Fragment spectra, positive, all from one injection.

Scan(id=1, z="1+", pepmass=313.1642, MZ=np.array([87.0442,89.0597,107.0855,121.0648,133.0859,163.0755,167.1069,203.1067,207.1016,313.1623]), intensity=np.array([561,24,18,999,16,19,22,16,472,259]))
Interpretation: Ion C16H25O6+, likely [M+H]+ of C16H24O6; structure open. Eluted at 529 s.
Annotated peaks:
  m/z 87.0442 C4H7O2+
  m/z 121.0648 C8H9O+
  m/z 207.1016 C12H15O3+
  m/z 313.1623 C16H25O6+ (precursor)
Structure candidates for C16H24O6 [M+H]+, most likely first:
  COc1ccc(CCC(=O)OCCOCCOCCO)cc1 (in silico) 16%
  other 84%

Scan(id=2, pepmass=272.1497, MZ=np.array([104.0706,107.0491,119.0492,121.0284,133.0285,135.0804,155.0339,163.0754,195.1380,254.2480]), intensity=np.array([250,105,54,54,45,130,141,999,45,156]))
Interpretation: Best ion formula, uncertain: C13H22NO5+. Eluted at 544 s.
Annotated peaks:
  m/z 104.0706 C4H10NO2+
  m/z 107.0491 C7H7O+
  m/z 119.0492 C8H7O+
  m/z 121.0284 C7H5O2+
  m/z 133.0285 C8H5O2+
  m/z 135.0804 C9H11O+
  m/z 155.0339 C7H7O4+
  m/z 163.0754 C10H11O2+
  m/z 195.1380 C12H19O2+ (loss of CH3NO3)

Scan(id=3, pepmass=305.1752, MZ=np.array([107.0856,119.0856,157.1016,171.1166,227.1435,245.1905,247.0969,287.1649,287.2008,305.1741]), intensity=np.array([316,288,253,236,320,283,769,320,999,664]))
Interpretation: The ion is C18H25O4+. Eluted at 533 s.
Annotated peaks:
  m/z 107.0856 C8H11+
  m/z 119.0856 C9H11+
  m/z 157.1016 C12H13+
  m/z 171.1166 C13H15+
  m/z 227.1435 C16H19O+ (loss of C2H6O3)
  m/z 247.0969 C14H15O4+ (loss of C4H10)
  m/z 287.1649 C18H23O3+ (loss of H2O)
  m/z 305.1741 C18H25O4+ (precursor)

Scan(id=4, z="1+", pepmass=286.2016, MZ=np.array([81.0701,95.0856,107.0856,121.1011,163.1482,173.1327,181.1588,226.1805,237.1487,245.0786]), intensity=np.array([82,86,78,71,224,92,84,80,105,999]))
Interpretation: The ion is C15H28NO4+. Much of the strong signal is not assigned to this ion. Eluted at 540 s.

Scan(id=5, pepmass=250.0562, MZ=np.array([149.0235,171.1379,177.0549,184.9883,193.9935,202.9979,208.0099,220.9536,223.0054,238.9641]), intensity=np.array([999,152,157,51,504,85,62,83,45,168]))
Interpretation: Mass differences fit C4H8 to 193.9935. Eluted at 539 s.

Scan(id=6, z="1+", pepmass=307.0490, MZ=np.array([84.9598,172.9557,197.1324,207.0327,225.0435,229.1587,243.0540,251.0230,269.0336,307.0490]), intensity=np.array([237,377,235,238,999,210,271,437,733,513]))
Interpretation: Unassigned. Eluted at 536 s.

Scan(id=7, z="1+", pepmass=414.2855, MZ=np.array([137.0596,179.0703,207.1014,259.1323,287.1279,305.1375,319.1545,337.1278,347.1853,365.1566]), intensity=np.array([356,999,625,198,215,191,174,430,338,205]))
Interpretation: Best ion formula, uncertain: C22H40NO6+. Eluted at 530 s.
Annotated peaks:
  m/z 137.0596 C8H9O2+
  m/z 179.0703 C10H11O3+
  m/z 207.1014 C12H15O3+

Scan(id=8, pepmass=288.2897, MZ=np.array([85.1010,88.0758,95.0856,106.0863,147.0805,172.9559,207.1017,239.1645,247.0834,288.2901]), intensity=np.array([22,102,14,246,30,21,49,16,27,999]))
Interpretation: The ion is C17H38NO2+. Eluted at 539 s.
Annotated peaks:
  m/z 85.1010 C6H13+
  m/z 88.0758 C4H10NO+
  m/z 95.0856 C7H11+
  m/z 106.0863 C4H12NO2+
  m/z 288.2901 C17H38NO2+ (precursor)
Structure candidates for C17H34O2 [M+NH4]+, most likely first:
  Methyl hexadecanoate, CCCCCCCCCCCCCCCC(=O)OC 24%
  FA 17:0, CCCCCCCCCCCCCCCCC(=O)O 16%
  other 60%

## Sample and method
Source given for the study: environmental samples
Instrument: Q Exactive
Preparation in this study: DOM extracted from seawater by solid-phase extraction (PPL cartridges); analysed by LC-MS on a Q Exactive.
Setting: coral reef
Method: Q Exactive LC-MS
Material: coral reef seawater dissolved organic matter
Extract: solid-phase extraction (PPL)
Data set: DOM - Curacao Coral Reef
Keywords: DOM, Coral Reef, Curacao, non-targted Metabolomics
